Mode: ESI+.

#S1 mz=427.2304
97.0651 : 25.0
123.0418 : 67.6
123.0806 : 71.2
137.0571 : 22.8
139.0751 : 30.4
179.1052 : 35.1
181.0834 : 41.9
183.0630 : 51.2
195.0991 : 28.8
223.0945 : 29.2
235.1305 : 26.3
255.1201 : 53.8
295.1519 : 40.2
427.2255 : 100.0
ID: Low-mass fragments fit 97.0651 C6H9O+. Eluted at 6.9 min.

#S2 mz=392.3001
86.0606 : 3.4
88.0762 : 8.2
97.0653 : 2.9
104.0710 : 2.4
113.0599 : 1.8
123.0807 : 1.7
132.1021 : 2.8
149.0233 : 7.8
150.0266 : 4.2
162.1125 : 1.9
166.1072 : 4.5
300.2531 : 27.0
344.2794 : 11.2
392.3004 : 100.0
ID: Low-mass fragments fit 162.1125 C7H16NO3+, 149.0233 C8H5O3+, 132.1021 C6H14NO2+, 113.0599 C6H9O2+, 104.0710 C4H10NO2+, 97.0653 C6H9O+, 88.0762 C4H10NO+, 86.0606 C4H8NO+. Eluted at 7.0 min.

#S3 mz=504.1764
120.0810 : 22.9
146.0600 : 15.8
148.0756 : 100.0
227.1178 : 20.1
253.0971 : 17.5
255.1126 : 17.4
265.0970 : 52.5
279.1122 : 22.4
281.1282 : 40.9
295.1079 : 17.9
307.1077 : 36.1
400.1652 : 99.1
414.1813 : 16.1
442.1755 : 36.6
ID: Ion C27H26N3O7+, likely [M+H]+ of C27H25N3O7; structure open. (p = 0.77). Eluted at 7.0 min.
Peak assignments: 414.1813 = C25H24N3O3+ loss of C2H2O4; 307.1077 = C18H15N2O3+; 295.1079 = C17H15N2O3+; 265.0970 = C16H13N2O2+; 255.1126 = C15H15N2O2+; 253.0971 = C15H13N2O2+; 227.1178 = C14H15N2O+; 148.0756 = C9H10NO+; 146.0600 = C9H8NO+; 120.0810 = C8H10N+

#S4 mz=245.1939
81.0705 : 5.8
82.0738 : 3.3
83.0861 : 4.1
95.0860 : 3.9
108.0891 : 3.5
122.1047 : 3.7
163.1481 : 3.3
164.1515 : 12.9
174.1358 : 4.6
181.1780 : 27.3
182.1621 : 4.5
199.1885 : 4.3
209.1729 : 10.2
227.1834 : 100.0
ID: Composition C13H26NO3+; not identified further. What was isolated is the M+1 isotope of that ion. Eluted at 7.3 min.

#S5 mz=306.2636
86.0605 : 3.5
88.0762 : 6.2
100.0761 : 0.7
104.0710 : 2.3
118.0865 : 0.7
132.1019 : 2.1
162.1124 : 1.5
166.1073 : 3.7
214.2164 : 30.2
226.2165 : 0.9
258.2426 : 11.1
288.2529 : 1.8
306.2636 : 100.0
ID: Best ion formula, uncertain: C16H36NO4+. (p = 0.89). Eluted at 7.5 min.
Ranked candidates for C16H35NO4 [M+H]+: 3-[decyl(2,3-dihydroxypropyl)amino]propane-1,2-diol, CCCCCCCCCCN(CC(O)CO)CC(O)CO (0.09); CCCCCCCCCC[N+]([O-])(CCO)CCOCCO (in silico) (0.06); something else (0.85)
Peak assignments: 306.2636 = C16H36NO4+ (precursor); 258.2426 = C15H32NO2+ loss of CH4O2; 214.2164 = C13H28NO+ loss of C3H8O3; 166.1073 = C6H16NO4+; 162.1124 = C7H16NO3+; 132.1019 = C6H14NO2+; 104.0710 = C4H10NO2+; 88.0762 = C4H10NO+; 86.0605 = C4H8NO+

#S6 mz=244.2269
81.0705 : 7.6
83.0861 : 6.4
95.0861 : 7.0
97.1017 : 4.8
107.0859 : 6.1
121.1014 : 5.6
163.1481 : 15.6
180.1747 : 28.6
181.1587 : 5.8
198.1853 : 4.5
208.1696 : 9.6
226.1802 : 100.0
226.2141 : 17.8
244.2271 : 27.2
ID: Ion C14H30NO2+, likely [M+H]+ of C14H29NO2; structure open. Much of the strong signal is not assigned to this ion. Eluted at 7.5 min.

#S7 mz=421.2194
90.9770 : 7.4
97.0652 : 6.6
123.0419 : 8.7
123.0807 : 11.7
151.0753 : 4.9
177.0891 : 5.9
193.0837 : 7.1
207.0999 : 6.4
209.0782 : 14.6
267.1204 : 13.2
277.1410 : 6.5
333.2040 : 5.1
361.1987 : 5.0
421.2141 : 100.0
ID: Precursor loses C2H4O2 to 361.1987. Low-mass fragments fit 97.0652 C6H9O+. Eluted at 7.7 min.

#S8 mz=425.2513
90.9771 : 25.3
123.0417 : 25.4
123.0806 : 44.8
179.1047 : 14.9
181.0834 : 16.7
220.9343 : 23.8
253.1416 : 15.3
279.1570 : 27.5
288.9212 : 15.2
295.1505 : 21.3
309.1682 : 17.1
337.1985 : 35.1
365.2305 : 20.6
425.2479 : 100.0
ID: Precursor loses C2H4O2 to 365.2305. Eluted at 7.8 min.

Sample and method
Source given for the study: environmental samples
Instrument: Q Exactive
Method: positive mode
Project: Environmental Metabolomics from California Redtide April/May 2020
